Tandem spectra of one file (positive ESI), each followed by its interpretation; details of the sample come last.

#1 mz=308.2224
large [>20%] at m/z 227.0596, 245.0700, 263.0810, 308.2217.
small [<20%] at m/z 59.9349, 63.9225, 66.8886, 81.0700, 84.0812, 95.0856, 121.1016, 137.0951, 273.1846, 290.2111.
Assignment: The ion is C18H30NO3+. A better scan would help confirm this. Much of the strong signal is not assigned to this ion. Eluted at 192 s.

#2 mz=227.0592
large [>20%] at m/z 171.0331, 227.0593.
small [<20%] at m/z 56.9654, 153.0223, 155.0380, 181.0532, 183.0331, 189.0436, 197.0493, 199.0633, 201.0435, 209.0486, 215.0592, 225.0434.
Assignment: Reads as metal adduct ion. (p = 0.97). Eluted at 193 s.

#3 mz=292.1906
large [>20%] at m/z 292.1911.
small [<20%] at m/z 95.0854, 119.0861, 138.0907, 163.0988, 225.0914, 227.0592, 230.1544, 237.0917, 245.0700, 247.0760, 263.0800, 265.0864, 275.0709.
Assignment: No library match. Formula: undetermined. Small ions: 119.0861 C9H11+, 95.0854 C7H11+. Eluted at 193 s.

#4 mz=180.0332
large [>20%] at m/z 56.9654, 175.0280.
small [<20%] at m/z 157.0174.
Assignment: Likely calcium adduct ion: CaC7H10NO2+. (p = 0.60). Eluted at 193 s.

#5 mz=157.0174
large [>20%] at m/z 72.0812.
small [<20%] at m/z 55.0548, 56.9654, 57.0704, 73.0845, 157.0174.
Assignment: Reads as inorganic or metal-containing ion. A better scan would help confirm this. (p = 0.78). Eluted at 194 s.

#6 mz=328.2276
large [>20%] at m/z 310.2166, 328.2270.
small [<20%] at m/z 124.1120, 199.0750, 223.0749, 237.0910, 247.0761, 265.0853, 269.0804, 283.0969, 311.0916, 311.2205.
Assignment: [M+H]+ of C21H29NO2; a weak lead is butorphanol, Oc1ccc2c(c1)C13CCCCC1(O)C(C2)N(CC1CCC1)CC3 or something close to it. Likely class: Phenanthrenes and derivatives. (p = 0.62). Eluted at 199 s.
Structure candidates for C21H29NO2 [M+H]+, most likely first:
butorphanol, Oc1ccc2c(c1)C13CCCCC1(O)C(C2)N(CC1CCC1)CC3 (0.42)
Cc1ccc(O)cc1C12CCCCC1(O)C1C(C2)N1CC1CCC1 (0.12)
Oc1cc(CC2CCC2)c2c(c1)C13CCCCC1(O)C(C2)NCC3 (0.10)
Oc1cccc2c1C13CCCCC1(O)C(C2)N(CC1CCC1)CC3 (0.08)
Cc1cc(O)cc2c1CC1N(C3CCC3)CCC23CCCCC13O (0.08)
other (0.20)

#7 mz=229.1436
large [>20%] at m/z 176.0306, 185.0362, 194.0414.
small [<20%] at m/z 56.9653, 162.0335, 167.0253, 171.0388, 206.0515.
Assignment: The ion is C12H21O4+. This ion alone may not settle the call. Much of the strong signal is not assigned to this ion. Eluted at 201 s.

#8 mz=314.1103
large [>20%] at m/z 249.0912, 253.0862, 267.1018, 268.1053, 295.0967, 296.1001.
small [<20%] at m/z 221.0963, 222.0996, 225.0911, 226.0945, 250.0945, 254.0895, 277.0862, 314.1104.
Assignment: Best ion formula, uncertain: C18H17O5+. The selected precursor is its M+1 isotope peak. (p = 0.70). Eluted at 202 s.

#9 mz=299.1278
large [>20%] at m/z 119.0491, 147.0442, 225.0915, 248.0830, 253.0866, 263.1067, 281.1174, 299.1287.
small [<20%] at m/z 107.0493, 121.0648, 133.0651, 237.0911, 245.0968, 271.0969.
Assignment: Likely Enterolactone, O=C1OCC(Cc2cccc(O)c2)C1Cc1cccc(O)c1 (C18H18O4, [M+H]+). (p = 0.74). Eluted at 202 s.
Structure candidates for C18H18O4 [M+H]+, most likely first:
Enterolactone, O=C1OCC(Cc2cccc(O)c2)C1Cc1cccc(O)c1 (0.74)
other (0.26)

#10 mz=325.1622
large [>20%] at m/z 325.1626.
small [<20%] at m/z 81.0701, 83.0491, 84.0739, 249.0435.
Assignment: Best ion formula, uncertain: C15H26NaO6+. A better scan would help confirm this. Eluted at 203 s.

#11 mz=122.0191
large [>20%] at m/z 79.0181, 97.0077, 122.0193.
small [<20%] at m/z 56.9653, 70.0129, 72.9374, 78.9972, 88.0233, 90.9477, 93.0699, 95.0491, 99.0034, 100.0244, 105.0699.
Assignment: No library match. Formula: undetermined. Eluted at 206 s.

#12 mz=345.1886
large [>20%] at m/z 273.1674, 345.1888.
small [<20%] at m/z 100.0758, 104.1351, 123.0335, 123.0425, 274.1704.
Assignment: [M+Na]+ of C15H30O7; best candidate, uncertain: CCCCOCCOCCOCCOCCOCCC(=O)O. (p = 0.67). Eluted at 207 s.
Structure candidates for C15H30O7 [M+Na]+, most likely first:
CCCCOCCOCCOCCOCCOCCC(=O)O (0.67)
other (0.33)

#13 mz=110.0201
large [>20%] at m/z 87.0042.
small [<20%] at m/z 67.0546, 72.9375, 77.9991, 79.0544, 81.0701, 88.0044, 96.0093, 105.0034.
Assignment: Likely magnesium adduct ion: MgC2H4N3O+. A better scan would help confirm this. (p = 0.90). Eluted at 209 s.

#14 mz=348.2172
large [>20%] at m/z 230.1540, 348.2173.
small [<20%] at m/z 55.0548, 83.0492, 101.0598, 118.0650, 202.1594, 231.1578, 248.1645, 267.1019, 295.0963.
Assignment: Best ion formula, uncertain: C20H30NO4+. (p = 0.89). Eluted at 210 s.
Structure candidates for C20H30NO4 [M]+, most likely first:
O=C(O)CCCCCCCC=Cc1cccc[n+]1CCCCC(=O)O (in silico) (0.13)
O=C(O)CCCCCCCC=Cc1ccc[n+](CCCCC(=O)O)c1 (in silico) (0.04)
other (0.83)

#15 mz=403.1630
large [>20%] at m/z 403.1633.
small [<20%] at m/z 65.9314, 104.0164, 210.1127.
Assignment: Best ion formula, uncertain: C22H24N2NaO4+. A better scan would help confirm this. Eluted at 212 s.

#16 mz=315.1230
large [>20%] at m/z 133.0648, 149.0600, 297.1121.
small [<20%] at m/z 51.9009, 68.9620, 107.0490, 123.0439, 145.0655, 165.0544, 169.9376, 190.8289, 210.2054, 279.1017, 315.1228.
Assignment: [M+H]+ of C18H18O5; a weak lead is 6-Hydroxyenterolactone, O=C1OCC(Cc2cccc(O)c2)C1Cc1cc(O)ccc1O or something close to it. Likely class: Furanoid lignans. (p = 0.52). Eluted at 213 s.
Structure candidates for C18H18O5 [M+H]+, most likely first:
5-Hydroxyenterolactone, O=C1OCC(Cc2cccc(O)c2)C1Cc1cc(O)cc(O)c1 (0.26)
4'-Hydroxyenterolactone, O=C1OCC(Cc2ccc(O)c(O)c2)C1Cc1cccc(O)c1 (0.10)
4-Hydroxyenterolactone, O=C1OCC(Cc2cccc(O)c2)C1Cc1ccc(O)c(O)c1 (0.08)
6'-Hydroxyenterolactone, O=C1OCC(Cc2cc(O)ccc2O)C1Cc1cccc(O)c1 (0.04)
6-Hydroxyenterolactone, O=C1OCC(Cc2cccc(O)c2)C1Cc1cc(O)ccc1O (0.04)
other (0.48)

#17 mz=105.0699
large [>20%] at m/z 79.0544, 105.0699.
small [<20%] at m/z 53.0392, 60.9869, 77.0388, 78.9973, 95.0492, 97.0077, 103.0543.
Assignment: The ion is C8H9+. Eluted at 214 s.

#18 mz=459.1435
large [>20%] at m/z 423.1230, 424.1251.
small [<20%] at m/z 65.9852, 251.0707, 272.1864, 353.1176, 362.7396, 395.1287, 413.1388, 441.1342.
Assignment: Best ion formula, uncertain: C27H23O7+. This ion alone may not settle the call. (p = 0.83). Eluted at 214 s.

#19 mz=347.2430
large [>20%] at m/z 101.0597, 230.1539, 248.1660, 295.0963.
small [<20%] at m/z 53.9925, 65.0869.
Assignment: Best ion formula, uncertain: C18H35O6+. A better scan would help confirm this. Much of the strong signal is not assigned to this ion. Eluted at 215 s.

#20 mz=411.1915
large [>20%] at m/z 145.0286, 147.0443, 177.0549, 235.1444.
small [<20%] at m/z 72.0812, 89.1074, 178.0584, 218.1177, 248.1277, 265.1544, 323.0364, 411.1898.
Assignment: Likely COc1cc(C=CC(=O)NCCCCNC(=O)C=Cc2ccc(O)cc2)ccc1O (C23H26N2O5, [M+H]+). Likely class: Cinnamic acids and derivatives. (p = 0.73). Eluted at 215 s.
Structure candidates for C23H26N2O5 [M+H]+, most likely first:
COc1cc(C=CC(=O)NCCCCNC(=O)C=Cc2ccc(O)cc2)ccc1O (0.73)
Coumaroyl feruloylputrescine, COc1cc(C=CC(=O)N(CCCCN)C(=O)C=Cc2ccc(O)cc2)ccc1O (0.04)
other (0.23)

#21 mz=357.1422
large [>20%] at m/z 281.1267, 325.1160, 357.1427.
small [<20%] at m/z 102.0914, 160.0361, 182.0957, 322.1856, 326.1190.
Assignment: Likely formula C17H22N2O5 ([M+Na]+, ion C17H22N2NaO5+). Likely class: Carboxylic acids and derivatives. (p = 0.80). Eluted at 215 s.

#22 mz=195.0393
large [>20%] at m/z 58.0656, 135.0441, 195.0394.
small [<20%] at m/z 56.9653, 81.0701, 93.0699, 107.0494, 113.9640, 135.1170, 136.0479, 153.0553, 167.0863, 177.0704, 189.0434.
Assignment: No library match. Formula: undetermined. Eluted at 216 s.

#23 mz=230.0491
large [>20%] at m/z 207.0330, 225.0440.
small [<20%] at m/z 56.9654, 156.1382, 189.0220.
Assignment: Reads as siloxane background ion. (p = 0.95). Eluted at 217 s.

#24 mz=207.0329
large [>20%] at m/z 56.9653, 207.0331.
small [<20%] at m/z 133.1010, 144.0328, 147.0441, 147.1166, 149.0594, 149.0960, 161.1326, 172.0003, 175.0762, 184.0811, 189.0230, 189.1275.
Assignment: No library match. Formula: undetermined. Losses from the precursor: H2O to 189.0230. Eluted at 217 s.

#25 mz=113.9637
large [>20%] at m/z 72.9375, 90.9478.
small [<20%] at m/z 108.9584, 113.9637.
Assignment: Likely iron adduct ion: FeC2H4NO+. (p = 0.97). Eluted at 218 s.

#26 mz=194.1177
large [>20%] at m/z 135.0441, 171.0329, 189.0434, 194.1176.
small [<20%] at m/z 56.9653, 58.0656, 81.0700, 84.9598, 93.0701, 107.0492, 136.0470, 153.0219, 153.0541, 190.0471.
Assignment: The ion is C11H16NO2+. Eluted at 220 s.

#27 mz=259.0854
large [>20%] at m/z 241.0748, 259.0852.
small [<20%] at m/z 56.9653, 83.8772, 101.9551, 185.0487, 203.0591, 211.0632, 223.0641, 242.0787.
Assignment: Reads as metal adduct ion. (p = 0.90). Eluted at 221 s.

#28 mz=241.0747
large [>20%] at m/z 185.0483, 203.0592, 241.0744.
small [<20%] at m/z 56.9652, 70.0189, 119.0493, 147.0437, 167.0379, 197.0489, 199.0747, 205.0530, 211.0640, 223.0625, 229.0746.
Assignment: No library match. Formula: undetermined. Losses from the precursor: CH2O to 211.0640, 2 H2O to 205.0530. Eluted at 221 s.

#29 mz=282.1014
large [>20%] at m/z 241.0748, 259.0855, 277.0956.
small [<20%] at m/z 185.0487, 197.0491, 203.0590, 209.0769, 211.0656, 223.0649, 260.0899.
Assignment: Reads as metal adduct ion. (p = 0.75). Eluted at 221 s.

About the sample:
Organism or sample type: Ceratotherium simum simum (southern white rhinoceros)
Mass spectrometer: Q Exactive
Preparation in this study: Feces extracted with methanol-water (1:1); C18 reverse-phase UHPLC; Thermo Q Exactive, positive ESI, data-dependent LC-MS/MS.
Sample: setting: zoo; extract: methanol-water (1:1); sex: female; method: C18 reverse phase, positive ESI, Q Exactive; latitude and longitude as deposited: 32.88 N, 117.23 W; material: feces; health: healthy
Project: SD Zoo - Rhino fecal samples 2019
Tags: Rhino, fecal
MassIVE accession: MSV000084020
